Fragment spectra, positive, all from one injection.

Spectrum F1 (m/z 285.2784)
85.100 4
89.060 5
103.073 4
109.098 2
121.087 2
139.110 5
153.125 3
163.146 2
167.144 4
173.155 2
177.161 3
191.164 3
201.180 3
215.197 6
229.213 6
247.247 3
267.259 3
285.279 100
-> Ion formula C18H37O2+; adduct and structure open. Observed at 7.5 min.

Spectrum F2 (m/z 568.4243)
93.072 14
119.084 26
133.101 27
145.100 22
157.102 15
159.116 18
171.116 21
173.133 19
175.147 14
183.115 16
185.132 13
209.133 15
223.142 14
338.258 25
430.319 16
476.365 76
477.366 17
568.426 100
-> By mass alone: 173.133 C13H17+, 171.116 C13H15+, 159.116 C12H15+, 157.102 C12H13+, 145.100 C11H13+, 133.101 C10H13+. Observed at 7.8 min.

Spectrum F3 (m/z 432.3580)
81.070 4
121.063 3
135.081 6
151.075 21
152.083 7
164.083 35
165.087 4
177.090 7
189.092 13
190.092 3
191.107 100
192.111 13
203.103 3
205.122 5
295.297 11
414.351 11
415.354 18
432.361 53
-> Candidate ion formulas, none certain: C26H46N3O2+ (63% of fragment height). If right, neutral C26H45N3O2, [M+H]+. Assuming C26H46N3O2+: main product ions: 295.297 C20H39O+, 205.122 C13H17O2+, 191.107 C12H15O2+, 177.090 C11H13O2+, 151.075 C9H11O2+, 81.070 C6H9+. Observed at 7.9 min.

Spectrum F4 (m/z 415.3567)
111.117 2
123.080 2
135.079 2
151.075 100 C9H11O2+
152.076 7
165.090 2
176.085 3
177.087 6
191.107 32 C12H15O2+
192.112 2
205.123 7 C13H17O2+
219.132 2
233.149 2
255.213 2
273.221 9 C19H29O+
289.202 2
413.341 3
415.354 12 C28H47O2+ (precursor)
-> Ion formula probably C28H47O2+. Likely class: Prenol lipids. Observed at 7.1 min.
Candidates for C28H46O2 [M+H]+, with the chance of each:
- CC(C)=CCCC(C)CCCC(C)CCCC1(C)CCc2cc(O)c(C)c(C)c2O1 0.28
- CC(C)=CCCC(C)CCCC(C)CCCC1(C)CCc2c(C)c(O)cc(C)c2O1 0.13
- something else 0.59

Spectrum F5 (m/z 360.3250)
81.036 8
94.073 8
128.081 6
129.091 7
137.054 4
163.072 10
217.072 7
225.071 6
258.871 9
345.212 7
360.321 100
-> Ion formula probably C22H43NNaO+. This ion alone may not settle the call. Observed at 7.8 min.

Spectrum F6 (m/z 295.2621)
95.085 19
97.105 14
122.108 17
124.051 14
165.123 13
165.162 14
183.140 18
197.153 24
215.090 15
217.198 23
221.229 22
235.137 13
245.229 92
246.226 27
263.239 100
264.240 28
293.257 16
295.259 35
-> Ion formula C19H35O2+; adduct and structure open. Some main peaks are unassigned, so the spectrum may be mixed. Observed at 7.6 min.

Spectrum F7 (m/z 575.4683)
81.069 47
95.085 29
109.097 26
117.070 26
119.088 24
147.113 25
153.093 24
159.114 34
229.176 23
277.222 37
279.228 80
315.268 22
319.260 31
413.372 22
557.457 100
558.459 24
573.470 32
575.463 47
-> Ion formula probably C36H63O5+. Some main peaks are unassigned, so the spectrum may be mixed. Observed at 7.2 min.

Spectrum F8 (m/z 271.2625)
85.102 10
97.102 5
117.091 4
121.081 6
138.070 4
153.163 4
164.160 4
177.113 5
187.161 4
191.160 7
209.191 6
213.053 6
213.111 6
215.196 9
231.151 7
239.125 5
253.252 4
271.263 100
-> Ion formula C17H35O2+; adduct and structure open. Observed at 7.2 min.

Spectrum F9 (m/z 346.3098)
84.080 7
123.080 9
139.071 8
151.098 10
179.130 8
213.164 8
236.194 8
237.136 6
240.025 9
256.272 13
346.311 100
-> Ion formula probably C23H40NO+. This scan alone may not settle the call. Observed at 7.5 min.

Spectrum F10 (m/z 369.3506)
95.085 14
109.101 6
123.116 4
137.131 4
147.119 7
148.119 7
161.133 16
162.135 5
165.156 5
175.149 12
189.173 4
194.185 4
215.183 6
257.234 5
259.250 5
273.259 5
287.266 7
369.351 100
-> Ion formula probably C27H45+. Observed at 7.4 min.

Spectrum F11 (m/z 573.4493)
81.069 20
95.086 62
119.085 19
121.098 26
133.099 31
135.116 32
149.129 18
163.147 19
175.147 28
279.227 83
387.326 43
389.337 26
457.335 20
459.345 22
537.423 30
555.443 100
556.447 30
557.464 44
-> Ion formula C36H61O5+; adduct and structure open. This scan alone may not settle the call. Observed at 7.5 min.

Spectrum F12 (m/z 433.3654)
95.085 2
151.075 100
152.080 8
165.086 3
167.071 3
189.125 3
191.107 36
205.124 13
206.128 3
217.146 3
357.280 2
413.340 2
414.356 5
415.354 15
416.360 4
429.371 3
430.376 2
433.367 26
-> Losses from the precursor: H2O to 415.354. Candidate ion formulas, none certain: C28H49O3+ (48% of fragment height). Assuming C28H49O3+: assigned ions: 415.354 C28H47O2+, 191.107 C12H15O2+, 151.075 C9H11O2+. Observed at 7.3 min.

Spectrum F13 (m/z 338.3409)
81.069 4
97.100 6 C7H13+
100.074 5
111.116 4 C8H15+
125.132 5 C9H17+
128.107 4 C7H14NO+
135.118 4
142.124 4
156.139 7
170.153 4 C10H20NO+
184.166 4
205.195 4
240.228 4
254.249 4
303.304 12 C22H39+ loss of H2O + NH3
321.315 23 C22H41O+ loss of NH3
322.322 5
338.342 100 C22H44NO+ (precursor)
-> Tentatively the lipid FA 22:1 amide (C22H43NO, [M+H]+). Observed at 7.8 min.

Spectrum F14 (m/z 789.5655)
119.084 3
131.091 2
161.134 2
203.144 2
229.192 2
261.183 1
357.278 3 C24H37O2+
358.265 2
359.279 2 C20H39O5+
369.204 1
397.271 14
398.273 5
413.269 2 C26H37O4+
415.282 23
416.291 3 C26H40O4+•
433.283 2
787.541 3
789.563 100 C48H78NaO7+ (precursor)
-> Ion formula probably C48H78NaO7+. This scan alone may not settle the call. Observed at 7.5 min.

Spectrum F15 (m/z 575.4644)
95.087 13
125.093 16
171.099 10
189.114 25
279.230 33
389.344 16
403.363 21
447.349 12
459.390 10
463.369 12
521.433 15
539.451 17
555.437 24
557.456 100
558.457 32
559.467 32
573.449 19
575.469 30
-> Ion formula probably C36H63O5+. This scan alone may not settle the call. Observed at 7.9 min.

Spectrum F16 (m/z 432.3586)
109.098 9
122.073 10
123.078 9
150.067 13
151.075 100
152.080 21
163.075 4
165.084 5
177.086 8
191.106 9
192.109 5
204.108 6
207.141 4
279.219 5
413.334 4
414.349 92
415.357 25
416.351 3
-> Losses from the precursor: H2O to 414.349. Candidate ion formulas, none certain: C26H46N3O2+ (63% of fragment height). If right, neutral C26H45N3O2, [M+H]+. Assuming C26H46N3O2+: main product ions: 414.349 C26H44N3O+, 191.106 C12H15O2+, 151.075 C9H11O2+. Observed at 7.1 min.

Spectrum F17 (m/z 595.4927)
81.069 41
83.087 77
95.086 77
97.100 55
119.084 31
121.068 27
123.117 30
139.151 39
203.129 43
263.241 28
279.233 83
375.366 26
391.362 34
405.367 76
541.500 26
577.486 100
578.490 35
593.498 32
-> Ion formula probably C36H67O6+. This scan alone may not settle the call. Some main peaks are unassigned, so the spectrum may be mixed. Observed at 7.9 min.

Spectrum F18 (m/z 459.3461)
93.068 4
135.079 4 C9H11O+
137.093 7
149.093 7
163.114 4
164.084 6
165.090 100 C10H13O2+
166.094 11
177.090 4
199.118 4
203.106 6 C13H15O2+
205.121 13 C13H17O2+
231.141 5
413.340 27 C28H45O2+ loss of CH2O2
414.345 6
441.337 10 C29H45O3+ loss of H2O
442.338 6
459.345 8 C29H47O4+ (precursor)
-> Likely formula C29H46O4 ([M+H]+, ion C29H47O4+). Likely class: Prenol lipids. Observed at 7.1 min.

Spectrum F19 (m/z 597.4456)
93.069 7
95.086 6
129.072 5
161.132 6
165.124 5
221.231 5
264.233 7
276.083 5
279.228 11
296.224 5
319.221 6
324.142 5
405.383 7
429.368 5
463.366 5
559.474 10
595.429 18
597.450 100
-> Ion formula probably C36H62NaO5+. This ion alone may not settle the call. Observed at 7.8 min.

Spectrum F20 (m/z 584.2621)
183.090 3
211.087 10
211.122 5 C14H15N2+
225.103 6 C13H18ClO+
226.107 3
227.116 10
239.117 4
271.107 4
271.143 3
285.118 4
286.132 31
287.136 6
288.148 7 C19H18N3+
299.139 100
300.143 21
301.155 22
302.162 4
584.264 24
-> Ion formula probably C30H39ClN5O5+. This scan alone may not settle the call. Observed at 7.4 min.

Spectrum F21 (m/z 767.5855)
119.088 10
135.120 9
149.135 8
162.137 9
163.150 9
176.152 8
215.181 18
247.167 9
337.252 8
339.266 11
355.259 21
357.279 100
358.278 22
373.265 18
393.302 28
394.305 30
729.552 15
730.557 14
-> Ion formula C48H79O7+; adduct and structure open. This scan alone may not settle the call. Observed at 7.1 min.

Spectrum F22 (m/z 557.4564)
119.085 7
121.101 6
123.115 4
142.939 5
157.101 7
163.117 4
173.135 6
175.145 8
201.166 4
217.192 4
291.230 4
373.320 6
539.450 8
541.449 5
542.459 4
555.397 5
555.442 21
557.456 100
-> Ion formula C36H61O4+; adduct and structure open. Observed at 7.7 min.

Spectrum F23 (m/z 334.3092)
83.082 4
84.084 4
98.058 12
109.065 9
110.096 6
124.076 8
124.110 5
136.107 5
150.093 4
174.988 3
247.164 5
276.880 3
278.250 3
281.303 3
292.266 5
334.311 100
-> Ion formula probably C22H40NO+. This scan alone may not settle the call. Observed at 7.7 min.

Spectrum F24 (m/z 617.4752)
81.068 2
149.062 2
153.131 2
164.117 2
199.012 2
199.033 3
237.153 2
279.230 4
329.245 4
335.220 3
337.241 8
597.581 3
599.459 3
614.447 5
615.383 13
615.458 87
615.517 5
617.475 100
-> Ion formula probably C36H66NaO6+. This scan alone may not settle the call. Observed at 7.5 min.

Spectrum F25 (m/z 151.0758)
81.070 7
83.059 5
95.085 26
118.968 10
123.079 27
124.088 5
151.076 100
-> Ion formula C9H11O2+; adduct and structure open. This scan alone may not settle the call. Observed at 7.1 min.

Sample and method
Source: Homo sapiens
Acquired on: maXis
Study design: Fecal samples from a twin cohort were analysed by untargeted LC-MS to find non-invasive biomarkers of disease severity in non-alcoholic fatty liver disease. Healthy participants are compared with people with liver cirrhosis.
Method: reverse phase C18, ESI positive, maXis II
Extract: methanol-water (1:1)
Clinical group: healthy
Material: feces
Data set: twin study
Keywords: fecal, NAFLD, twins
Accession: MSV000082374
